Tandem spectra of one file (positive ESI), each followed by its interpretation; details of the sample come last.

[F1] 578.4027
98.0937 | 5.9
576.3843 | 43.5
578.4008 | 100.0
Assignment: Tentative formulas, best first: C33H56NO7+ 0.10. Observed at 9.7 min.

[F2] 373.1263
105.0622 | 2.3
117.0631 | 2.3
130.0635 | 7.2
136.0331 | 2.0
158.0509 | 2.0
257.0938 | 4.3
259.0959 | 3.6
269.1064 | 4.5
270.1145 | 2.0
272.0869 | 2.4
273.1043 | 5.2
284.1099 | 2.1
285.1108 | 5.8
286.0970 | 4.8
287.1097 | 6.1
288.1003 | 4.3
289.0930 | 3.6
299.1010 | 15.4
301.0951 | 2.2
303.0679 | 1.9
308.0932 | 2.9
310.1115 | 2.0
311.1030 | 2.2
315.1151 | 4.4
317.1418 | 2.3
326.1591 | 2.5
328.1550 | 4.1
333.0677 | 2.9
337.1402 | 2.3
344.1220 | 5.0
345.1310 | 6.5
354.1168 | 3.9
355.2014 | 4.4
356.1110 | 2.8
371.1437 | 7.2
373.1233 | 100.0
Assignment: Losses from the precursor: CO to 345.1310. Observed at 10.3 min.

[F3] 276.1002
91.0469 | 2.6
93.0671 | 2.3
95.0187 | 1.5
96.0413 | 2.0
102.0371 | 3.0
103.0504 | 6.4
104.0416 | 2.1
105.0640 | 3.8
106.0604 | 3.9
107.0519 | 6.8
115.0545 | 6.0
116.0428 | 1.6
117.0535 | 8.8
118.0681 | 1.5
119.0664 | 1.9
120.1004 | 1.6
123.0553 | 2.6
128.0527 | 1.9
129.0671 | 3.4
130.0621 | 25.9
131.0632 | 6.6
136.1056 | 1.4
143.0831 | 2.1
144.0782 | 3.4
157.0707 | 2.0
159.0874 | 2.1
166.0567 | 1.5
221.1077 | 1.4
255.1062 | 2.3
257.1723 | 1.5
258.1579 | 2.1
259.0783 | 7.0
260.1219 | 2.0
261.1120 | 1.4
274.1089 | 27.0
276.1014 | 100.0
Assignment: Fragments with one fitting formula: 120.1004 C5H14NO2+, 117.0535 C5H9O3+, 115.0545 C9H7+. Observed at 9.9 min.

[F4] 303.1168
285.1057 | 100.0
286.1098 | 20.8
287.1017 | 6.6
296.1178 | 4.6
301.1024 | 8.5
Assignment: Losses from the precursor: H2O to 285.1057. Tentative formulas, best first: C12H19N2O7+ 0.21. Observed at 10.1 min.

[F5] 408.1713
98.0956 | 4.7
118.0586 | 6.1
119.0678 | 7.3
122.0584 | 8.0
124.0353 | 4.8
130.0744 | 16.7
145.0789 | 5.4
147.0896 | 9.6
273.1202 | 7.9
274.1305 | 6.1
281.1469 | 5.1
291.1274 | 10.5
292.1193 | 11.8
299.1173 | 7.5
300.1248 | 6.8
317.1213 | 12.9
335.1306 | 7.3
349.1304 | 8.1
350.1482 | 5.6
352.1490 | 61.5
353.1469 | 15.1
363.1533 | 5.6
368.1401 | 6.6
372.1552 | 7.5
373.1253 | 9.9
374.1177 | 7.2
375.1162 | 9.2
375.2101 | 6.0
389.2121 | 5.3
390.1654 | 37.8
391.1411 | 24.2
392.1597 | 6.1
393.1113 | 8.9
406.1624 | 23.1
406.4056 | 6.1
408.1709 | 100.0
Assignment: Losses from the precursor: NH3 to 391.1411. Fragments with one fitting formula: 98.0956 C6H12N+. Observed at 9.7 min.

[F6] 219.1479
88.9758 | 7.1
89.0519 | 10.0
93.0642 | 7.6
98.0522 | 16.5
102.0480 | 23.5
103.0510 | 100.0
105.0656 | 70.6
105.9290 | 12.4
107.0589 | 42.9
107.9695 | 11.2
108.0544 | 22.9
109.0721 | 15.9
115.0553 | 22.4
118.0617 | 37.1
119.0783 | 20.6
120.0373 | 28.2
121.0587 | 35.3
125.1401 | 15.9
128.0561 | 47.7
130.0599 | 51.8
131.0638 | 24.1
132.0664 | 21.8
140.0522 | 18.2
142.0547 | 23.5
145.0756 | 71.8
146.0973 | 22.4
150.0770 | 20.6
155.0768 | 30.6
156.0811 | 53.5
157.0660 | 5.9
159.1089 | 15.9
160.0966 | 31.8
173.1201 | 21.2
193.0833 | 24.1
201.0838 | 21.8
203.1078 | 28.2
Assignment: Fragments with one fitting formula: 160.0966 C7H14NO3+. Observed at 10.2 min.

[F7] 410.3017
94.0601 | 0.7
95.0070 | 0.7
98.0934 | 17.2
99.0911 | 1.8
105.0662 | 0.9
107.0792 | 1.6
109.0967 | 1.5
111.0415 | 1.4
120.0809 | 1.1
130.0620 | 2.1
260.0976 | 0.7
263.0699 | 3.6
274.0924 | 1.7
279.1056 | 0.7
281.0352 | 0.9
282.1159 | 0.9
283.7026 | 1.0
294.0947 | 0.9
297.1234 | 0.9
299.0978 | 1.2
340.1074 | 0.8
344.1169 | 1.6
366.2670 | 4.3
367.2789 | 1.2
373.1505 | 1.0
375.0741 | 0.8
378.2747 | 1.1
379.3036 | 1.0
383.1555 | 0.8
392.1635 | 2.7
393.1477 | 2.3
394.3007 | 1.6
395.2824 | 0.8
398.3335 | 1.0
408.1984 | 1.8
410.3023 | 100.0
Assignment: Fragments with one fitting formula: 120.0809 C8H10N+, 99.0911 C5H11N2+. Observed at 10.4 min.

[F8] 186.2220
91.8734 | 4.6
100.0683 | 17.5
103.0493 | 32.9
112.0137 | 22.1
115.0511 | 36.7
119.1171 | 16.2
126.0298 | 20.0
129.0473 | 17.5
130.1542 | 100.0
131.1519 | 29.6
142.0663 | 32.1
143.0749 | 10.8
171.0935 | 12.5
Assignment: Tentative composition C12H28N+. Much of the strong signal is not assigned to this ion. Observed at 10.2 min.

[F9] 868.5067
259.2574 | 47.7
264.1050 | 48.8 C10H18NO7+
276.1870 | 48.8 C21H24+•
281.1093 | 73.3
303.0714 | 61.7 C12H15O9+
322.0990 | 68.6 C23H14O2+•
329.9059 | 59.3
331.0973 | 68.6
332.1665 | 46.5 C15H26NO7+
349.1616 | 46.5 C19H25O6+
371.1703 | 65.1
372.1742 | 55.8 C28H22N+
377.1063 | 53.5 C15H21O11+
381.1857 | 52.3 C27H25O2+
403.1010 | 46.5 C20H19O9+
410.1501 | 50.0
416.1741 | 94.2 C15H30NO12+
418.1729 | 55.8
426.1618 | 57.0 C16H28NO12+
429.1449 | 46.5 C30H21O3+
430.1951 | 70.9 C24H30O7+•
431.1819 | 50.0 C27H27O5+
432.3392 | 100.0
433.3530 | 70.9
436.1069 | 46.5
454.1981 | 47.7 C29H28NO4+
456.1273 | 64.0 C23H22NO9+
484.2547 | 57.0 C24H38NO9+
489.2010 | 52.3
522.2130 | 47.7 C22H36NO13+
523.2068 | 81.4
536.3073 | 98.9 C25H46NO11+
540.1534 | 45.4
592.2132 | 45.4
596.9013 | 45.4
613.1644 | 54.6
Assignment: Tentative composition C45H74NO15+. Observed at 10.4 min.

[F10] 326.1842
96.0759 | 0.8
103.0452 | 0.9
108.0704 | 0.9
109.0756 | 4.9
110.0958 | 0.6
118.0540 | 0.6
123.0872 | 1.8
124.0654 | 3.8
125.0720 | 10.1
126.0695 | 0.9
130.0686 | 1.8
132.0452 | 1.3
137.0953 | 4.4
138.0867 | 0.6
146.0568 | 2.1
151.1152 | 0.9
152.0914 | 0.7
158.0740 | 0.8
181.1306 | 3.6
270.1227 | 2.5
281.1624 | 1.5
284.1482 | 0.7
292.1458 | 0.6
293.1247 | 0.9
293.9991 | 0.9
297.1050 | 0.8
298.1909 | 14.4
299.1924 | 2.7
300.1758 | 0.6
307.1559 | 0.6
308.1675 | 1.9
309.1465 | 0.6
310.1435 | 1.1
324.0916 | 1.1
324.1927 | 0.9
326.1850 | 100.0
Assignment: Losses from the precursor: CH3NO to 281.1624. Fragments with one fitting formula: 109.0756 C6H9N2+. Observed at 10.4 min.

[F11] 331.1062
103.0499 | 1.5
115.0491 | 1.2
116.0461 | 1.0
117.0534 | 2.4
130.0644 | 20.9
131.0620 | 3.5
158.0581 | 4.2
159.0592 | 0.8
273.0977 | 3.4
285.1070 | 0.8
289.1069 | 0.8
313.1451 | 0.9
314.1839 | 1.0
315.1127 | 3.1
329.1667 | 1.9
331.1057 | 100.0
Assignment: Fragments with one fitting formula: 130.0644 C9H8N+, 117.0534 C5H9O3+, 115.0491 C4H7N2O2+. Often a marker: 130.0644 (indole methylene); isomers are possible. Observed at 10.0 min.

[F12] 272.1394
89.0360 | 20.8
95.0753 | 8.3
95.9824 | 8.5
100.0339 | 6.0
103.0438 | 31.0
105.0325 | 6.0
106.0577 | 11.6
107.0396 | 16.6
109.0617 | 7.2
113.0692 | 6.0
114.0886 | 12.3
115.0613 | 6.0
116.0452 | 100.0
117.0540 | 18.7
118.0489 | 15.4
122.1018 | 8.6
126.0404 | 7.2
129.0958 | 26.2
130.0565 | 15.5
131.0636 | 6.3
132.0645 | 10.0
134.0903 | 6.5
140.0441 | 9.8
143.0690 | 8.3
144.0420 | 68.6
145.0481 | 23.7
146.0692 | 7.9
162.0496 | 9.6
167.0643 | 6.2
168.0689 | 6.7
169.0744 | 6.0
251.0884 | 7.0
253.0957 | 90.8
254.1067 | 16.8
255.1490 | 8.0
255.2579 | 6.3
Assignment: Ion C15H18N3O2+, likely [M+H]+ of C15H17N3O2; structure open. Much of the strong signal is not assigned to this ion. Observed at 10.3 min.

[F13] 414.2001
98.0911 | 5.6
144.0445 | 15.2 C9H6NO+
271.1637 | 100.0 C13H23N2O4+
272.1674 | 16.1
396.1914 | 4.3 C22H26N3O4+ loss of H2O
412.3192 | 15.6
414.1993 | 27.0 precursor
Assignment: Ion C22H28N3O5+, likely [M+H]+ of C22H27N3O5; structure open. Observed at 9.8 min.

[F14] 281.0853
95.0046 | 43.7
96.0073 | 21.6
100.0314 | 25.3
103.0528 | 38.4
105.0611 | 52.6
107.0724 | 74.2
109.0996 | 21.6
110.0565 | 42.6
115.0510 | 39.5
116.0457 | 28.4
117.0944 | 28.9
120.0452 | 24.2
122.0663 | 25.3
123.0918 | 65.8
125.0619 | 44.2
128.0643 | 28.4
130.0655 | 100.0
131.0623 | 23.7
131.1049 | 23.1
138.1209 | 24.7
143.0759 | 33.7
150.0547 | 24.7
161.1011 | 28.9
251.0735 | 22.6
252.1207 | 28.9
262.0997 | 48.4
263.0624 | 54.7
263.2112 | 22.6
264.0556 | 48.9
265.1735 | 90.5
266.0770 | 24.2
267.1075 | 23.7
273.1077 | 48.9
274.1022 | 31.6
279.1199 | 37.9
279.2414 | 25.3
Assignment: Losses from the precursor: CH2O to 251.0735. Observed at 10.0 min.

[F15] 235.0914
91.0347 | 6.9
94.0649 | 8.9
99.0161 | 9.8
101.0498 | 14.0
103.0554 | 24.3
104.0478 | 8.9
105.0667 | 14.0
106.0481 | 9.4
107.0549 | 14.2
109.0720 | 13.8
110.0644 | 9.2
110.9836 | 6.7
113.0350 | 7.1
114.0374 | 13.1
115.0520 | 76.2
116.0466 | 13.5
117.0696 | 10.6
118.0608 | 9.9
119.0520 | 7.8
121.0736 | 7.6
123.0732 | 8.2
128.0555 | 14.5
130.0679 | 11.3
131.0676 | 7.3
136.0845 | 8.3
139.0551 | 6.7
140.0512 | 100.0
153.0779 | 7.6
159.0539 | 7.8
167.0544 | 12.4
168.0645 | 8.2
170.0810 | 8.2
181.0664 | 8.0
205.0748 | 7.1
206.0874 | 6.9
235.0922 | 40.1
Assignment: Fragments with one fitting formula: 117.0696 C9H9+, 106.0481 C3H8NO3+, 94.0649 C6H8N+. Observed at 10.3 min.

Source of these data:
Organism: Bacteria (unidentified marine isolate)
Mass spectrometer: micrOTOF-Q II
Extract: ethyl acetate
Insecticidal activity class: C
Method: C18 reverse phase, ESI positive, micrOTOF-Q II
Medium: A1 liquid medium
Material: bacterial culture extract
Data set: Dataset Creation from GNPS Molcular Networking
Keywords: Marine, Bacteria
